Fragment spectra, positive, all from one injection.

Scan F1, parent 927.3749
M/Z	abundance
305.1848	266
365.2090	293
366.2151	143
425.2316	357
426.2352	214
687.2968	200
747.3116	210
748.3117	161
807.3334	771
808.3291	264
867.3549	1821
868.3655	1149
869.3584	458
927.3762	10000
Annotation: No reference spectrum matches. No formula scored well. Mass differences fit C2H4O2 to 867.3549, C6H12O6 to 747.3116. tR 352 s.

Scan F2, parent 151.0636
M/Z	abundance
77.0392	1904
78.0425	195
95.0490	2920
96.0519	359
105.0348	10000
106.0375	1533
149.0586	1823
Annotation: Tentative composition C6H7N4O+. This scan alone may not settle the call. Some main peaks are unassigned, so the spectrum may be mixed. tR 361 s.

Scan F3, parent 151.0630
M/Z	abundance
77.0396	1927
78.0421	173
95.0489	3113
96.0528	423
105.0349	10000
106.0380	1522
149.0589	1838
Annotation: The ion is C6H7N4O+. This scan alone may not settle the call. Some main peaks are unassigned, so the spectrum may be mixed. tR 363 s.

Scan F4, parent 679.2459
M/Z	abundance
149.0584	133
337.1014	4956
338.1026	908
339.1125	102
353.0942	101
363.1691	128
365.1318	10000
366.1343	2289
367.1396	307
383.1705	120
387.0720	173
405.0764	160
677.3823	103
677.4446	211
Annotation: Tentative composition C38H40NaO10+. Another ion of the same compound would help confirm this. tR 373 s.

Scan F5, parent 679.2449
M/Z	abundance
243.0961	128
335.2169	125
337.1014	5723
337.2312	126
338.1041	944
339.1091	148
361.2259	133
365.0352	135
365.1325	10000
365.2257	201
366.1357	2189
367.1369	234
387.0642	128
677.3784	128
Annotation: Tentative composition C38H40NaO10+. Another ion of the same compound would help confirm this. tR 374 s.

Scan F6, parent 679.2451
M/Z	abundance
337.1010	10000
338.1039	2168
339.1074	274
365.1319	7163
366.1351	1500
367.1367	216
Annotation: Tentative composition C38H40NaO10+. Another ion of the same compound would help confirm this. tR 392 s.

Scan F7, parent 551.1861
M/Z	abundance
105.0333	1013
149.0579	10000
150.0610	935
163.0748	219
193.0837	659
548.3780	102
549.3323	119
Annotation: Tentative composition C30H31O10+. This scan alone may not settle the call. Some main peaks are unassigned, so the spectrum may be mixed. tR 401 s.

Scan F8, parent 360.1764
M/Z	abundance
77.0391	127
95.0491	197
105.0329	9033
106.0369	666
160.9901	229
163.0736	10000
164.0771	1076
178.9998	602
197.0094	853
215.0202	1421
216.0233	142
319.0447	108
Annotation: The ion is C20H26NO5+. Some main peaks are unassigned, so the spectrum may be mixed. tR 402 s.

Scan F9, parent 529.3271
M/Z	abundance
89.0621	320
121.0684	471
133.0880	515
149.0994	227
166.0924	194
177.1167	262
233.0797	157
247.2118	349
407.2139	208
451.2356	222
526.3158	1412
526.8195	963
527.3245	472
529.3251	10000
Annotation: The ion is C26H51NaO7P+. Another ion of the same compound would help confirm this. tR 421 s.

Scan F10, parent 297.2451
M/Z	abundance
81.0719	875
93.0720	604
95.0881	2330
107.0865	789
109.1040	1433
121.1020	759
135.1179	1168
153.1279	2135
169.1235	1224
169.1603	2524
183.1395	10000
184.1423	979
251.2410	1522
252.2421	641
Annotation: Tentative composition C18H33O3+. tR 424 s.
Peak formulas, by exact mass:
- 81.0719: C6H9+
- 107.0865: C8H11+
- 121.1020: C9H13+
- 135.1179: C10H15+
- 153.1279: C10H17O+
- 169.1235: C10H17O2+
- 169.1603: C11H21O+
- 183.1395: C11H19O2+

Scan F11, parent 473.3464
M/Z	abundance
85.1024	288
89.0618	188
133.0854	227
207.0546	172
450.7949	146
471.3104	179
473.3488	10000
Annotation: Tentative composition C26H49O7+. This scan alone may not settle the call. tR 429 s.

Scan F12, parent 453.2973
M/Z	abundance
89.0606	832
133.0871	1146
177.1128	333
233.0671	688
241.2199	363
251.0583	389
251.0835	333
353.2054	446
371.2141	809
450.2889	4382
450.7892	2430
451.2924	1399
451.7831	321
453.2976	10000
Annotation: Tentative composition C27H42NaO4+. Another ion of the same compound would help confirm this. tR 430 s.

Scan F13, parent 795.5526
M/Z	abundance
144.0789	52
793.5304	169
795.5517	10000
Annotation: Tentative composition C39H80NaO14+. Another ion of the same compound would help confirm this. tR 432 s.

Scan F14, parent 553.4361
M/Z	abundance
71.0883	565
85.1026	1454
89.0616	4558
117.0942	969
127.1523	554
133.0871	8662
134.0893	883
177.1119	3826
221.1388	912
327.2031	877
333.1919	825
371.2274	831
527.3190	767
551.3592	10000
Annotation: C29H61O9+; most likely C29H60O9 as [M+H]+. No structure assigned. Class: Organooxygen compounds. This scan alone may not settle the call. tR 437 s.
Chance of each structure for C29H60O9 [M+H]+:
- CCCCCCCCCCCCCOCCOCCOCCOCCOCCOCCOCCOCCO, p=0.19
- something else, p=0.81
Peak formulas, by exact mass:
- 85.1026: C6H13+
- 89.0616: C4H9O2+
- 133.0871: C6H13O3+
- 177.1119: C8H17O4+
- 221.1388: C10H21O5+
- 327.2031: C14H31O8+
- 371.2274: C16H35O9+

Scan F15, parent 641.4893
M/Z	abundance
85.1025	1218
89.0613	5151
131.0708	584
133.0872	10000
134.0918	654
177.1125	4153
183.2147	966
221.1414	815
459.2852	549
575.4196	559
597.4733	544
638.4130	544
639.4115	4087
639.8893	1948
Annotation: C33H69O11+; most likely C33H68O11 as [M+H]+. No structure assigned. Class: Organooxygen compounds. This scan alone may not settle the call. tR 437 s.
Chance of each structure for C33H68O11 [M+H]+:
- C13-Alcohol-10-ethoxylate, CCCCCCCCCCCCCOCCOCCOCCOCCOCCOCCOCCOCCOCCOCCO, p=0.27
- something else, p=0.73
Peak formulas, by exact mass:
- 85.1025: C6H13+
- 89.0613: C4H9O2+
- 131.0708: C6H11O3+
- 133.0872: C6H13O3+
- 177.1125: C8H17O4+
- 221.1414: C10H21O5+
- 459.2852: C20H43O11+
- 575.4196: C31H59O9+ (C2H10O2 lost)

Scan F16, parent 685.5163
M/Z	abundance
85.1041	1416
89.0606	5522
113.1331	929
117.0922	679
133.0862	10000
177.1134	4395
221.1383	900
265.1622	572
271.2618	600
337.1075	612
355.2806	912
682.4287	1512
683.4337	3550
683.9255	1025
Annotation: Tentatively CCCCCCCCCCCCCOCCOCCOCCOCCOCCOCCOCCOCCOCCOCCOCCO or a related isomer (C35H72O12, [M+H]+). Class: Organooxygen compounds. tR 438 s.
Chance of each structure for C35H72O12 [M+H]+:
- CCCCCCCCCCCCCOCCOCCOCCOCCOCCOCCOCCOCCOCCOCCOCCO, p=0.37
- CC(C)CCCCCCCCCCOCCOCCOCCOCCOCCOCCOCCOCCOCCOCCOCCO, p=0.04
- something else, p=0.59
Peak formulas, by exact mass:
- 89.0606: C4H9O2+
- 113.1331: C8H17+
- 117.0922: C6H13O2+
- 133.0862: C6H13O3+
- 177.1134: C8H17O4+
- 221.1383: C10H21O5+
- 271.2618: C17H35O2+

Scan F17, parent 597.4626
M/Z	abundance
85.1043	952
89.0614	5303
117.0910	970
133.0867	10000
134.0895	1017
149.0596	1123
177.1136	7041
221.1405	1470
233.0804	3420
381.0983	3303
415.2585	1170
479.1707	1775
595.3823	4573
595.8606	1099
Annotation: C31H65O10+; most likely C31H64O10 as [M+H]+. No structure assigned. Class: Organooxygen compounds. This scan alone may not settle the call. tR 438 s.
Chance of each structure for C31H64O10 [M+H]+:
- CCCCCCCCCCCCCOCCOCCOCCOCCOCCOCCOCCOCCOCCO, p=0.21
- CC(C)CCCCCCCCCCOCCOCCOCCOCCOCCOCCOCCOCCOCCO, p=0.03
- CCCCCCCCCCC(C)COCCOCCOCCOCCOCCOCCOCCOCCOCCO, p=0.03
- something else, p=0.73
Peak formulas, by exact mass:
- 89.0614: C4H9O2+
- 117.0910: C6H13O2+
- 133.0867: C6H13O3+
- 149.0596: C9H9O2+
- 177.1136: C8H17O4+
- 221.1405: C10H21O5+
- 415.2585: C18H39O10+

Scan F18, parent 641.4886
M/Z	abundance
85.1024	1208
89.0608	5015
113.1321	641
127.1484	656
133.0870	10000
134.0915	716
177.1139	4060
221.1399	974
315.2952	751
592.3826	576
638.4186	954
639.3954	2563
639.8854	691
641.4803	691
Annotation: C33H69O11+; most likely C33H68O11 as [M+H]+. No structure assigned. Class: Organooxygen compounds. This scan alone may not settle the call. tR 439 s.
Chance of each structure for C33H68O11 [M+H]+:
- C13-Alcohol-10-ethoxylate, CCCCCCCCCCCCCOCCOCCOCCOCCOCCOCCOCCOCCOCCOCCO, p=0.27
- something else, p=0.73
Peak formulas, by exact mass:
- 85.1024: C6H13+
- 89.0608: C4H9O2+
- 113.1321: C8H17+
- 127.1484: C9H19+
- 133.0870: C6H13O3+
- 177.1139: C8H17O4+
- 221.1399: C10H21O5+
- 641.4803: precursor

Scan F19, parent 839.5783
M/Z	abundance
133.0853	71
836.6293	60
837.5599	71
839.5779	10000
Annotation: Tentative composition C41H84NaO15+. This scan alone may not settle the call. tR 442 s.

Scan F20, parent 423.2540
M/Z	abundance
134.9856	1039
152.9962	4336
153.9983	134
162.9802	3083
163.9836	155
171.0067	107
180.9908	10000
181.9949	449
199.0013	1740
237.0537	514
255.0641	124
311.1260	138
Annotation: [M+H]+ of C20H39O7P; best candidate, uncertain: dibutyl 2-dibutoxyphosphorylbutanedioate, CCCCOC(=O)CC(C(=O)OCCCC)P(=O)(OCCCC)OCCCC. This scan alone may not settle the call. tR 446 s.
Chance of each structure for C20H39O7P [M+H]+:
- dibutyl 2-dibutoxyphosphorylbutanedioate, CCCCOC(=O)CC(C(=O)OCCCC)P(=O)(OCCCC)OCCCC, p=0.53
- something else, p=0.47
Peak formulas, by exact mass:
- 134.9856: C3H4O4P+
- 152.9962: C3H6O5P+
- 162.9802: C4H4O5P+
- 180.9908: C4H6O6P+
- 237.0537: C8H14O6P+

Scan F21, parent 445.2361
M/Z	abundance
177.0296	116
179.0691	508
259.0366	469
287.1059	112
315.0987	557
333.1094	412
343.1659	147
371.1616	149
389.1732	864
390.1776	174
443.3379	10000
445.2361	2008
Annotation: Tentative composition C20H39NaO7P+. Some main peaks are unassigned, so the spectrum may be mixed. tR 447 s.

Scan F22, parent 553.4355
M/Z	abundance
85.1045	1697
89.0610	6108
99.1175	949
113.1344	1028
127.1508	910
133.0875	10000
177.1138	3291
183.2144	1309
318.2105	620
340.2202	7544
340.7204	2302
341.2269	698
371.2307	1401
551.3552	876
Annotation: C29H61O9+; most likely C29H60O9 as [M+H]+. No structure assigned. Class: Organooxygen compounds. This scan alone may not settle the call. tR 447 s.
Chance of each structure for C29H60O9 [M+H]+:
- CCCCCCCCCCCCCOCCOCCOCCOCCOCCOCCOCCOCCO, p=0.19
- something else, p=0.81
Peak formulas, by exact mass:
- 89.0610: C4H9O2+
- 99.1175: C7H15+
- 113.1344: C8H17+
- 133.0875: C6H13O3+
- 177.1138: C8H17O4+
- 371.2307: C16H35O9+

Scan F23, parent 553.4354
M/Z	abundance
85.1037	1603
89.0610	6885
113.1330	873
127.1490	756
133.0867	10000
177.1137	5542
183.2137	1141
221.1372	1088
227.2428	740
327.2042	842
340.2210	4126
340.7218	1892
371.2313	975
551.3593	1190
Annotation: C29H61O9+; most likely C29H60O9 as [M+H]+. No structure assigned. Class: Organooxygen compounds. This scan alone may not settle the call. tR 448 s.
Chance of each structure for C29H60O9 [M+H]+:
- CCCCCCCCCCCCCOCCOCCOCCOCCOCCOCCOCCOCCO, p=0.19
- something else, p=0.81
Peak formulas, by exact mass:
- 89.0610: C4H9O2+
- 113.1330: C8H17+
- 127.1490: C9H19+
- 133.0867: C6H13O3+
- 177.1137: C8H17O4+
- 221.1372: C10H21O5+
- 327.2042: C14H31O8+
- 371.2313: C16H35O9+

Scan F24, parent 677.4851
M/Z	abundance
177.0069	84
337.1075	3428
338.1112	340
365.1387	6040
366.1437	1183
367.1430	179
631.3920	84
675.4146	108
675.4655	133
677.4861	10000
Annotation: Tentative composition C34H70NaO11+. Another ion of the same compound would help confirm this. tR 466 s.

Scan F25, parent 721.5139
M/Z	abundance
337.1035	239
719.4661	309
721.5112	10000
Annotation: Tentative composition C36H74NaO12+. Another ion of the same compound would help confirm this. tR 472 s.

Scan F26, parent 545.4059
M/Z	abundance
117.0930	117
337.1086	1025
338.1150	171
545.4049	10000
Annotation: Tentative composition C28H58NaO8+. Another ion of the same compound would help confirm this. tR 473 s.

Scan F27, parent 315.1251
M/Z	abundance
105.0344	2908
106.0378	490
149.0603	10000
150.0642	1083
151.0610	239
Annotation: Likely Diethylene glycol dibenzoate, O=C(OCCOCCOC(=O)c1ccccc1)c1ccccc1 or a close isomer (C18H18O5, [M+H]+). tR 473 s.
Chance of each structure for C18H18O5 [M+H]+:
- Diethylene glycol dibenzoate, O=C(OCCOCCOC(=O)c1ccccc1)c1ccccc1, p=0.45
- something else, p=0.55
Peak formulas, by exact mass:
- 105.0344: C7H5O+
- 149.0603: C9H9O2+

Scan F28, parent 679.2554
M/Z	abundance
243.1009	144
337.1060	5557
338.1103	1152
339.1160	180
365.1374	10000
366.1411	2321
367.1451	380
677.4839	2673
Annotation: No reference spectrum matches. Ranked ion formulas (unconfirmed): C40H39O10+, score 0.13. tR 476 s.

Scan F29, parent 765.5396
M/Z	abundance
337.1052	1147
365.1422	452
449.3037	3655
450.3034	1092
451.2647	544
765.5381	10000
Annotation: Tentative composition C42H79NaO8P+. Another ion of the same compound would help confirm this. tR 478 s.

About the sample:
Source: Homo sapiens
Instrument: maXis
Preparation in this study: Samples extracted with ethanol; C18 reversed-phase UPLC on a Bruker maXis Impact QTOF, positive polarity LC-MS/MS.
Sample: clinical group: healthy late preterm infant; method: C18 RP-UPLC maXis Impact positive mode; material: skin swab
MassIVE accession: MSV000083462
